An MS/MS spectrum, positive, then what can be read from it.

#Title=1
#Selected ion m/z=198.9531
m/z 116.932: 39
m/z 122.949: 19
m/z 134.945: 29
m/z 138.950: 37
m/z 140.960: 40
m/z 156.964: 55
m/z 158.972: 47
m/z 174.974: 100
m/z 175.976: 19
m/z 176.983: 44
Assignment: Likely inorganic or metal-containing ion. Retention time: 86 s.

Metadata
Source: Acropora yongei
Mass spectrometer: maXis
Material: coral tissue extract
Extract: 70% methanol
Method: C18 UPLC, positive ESI, maXis Q-TOF
Study: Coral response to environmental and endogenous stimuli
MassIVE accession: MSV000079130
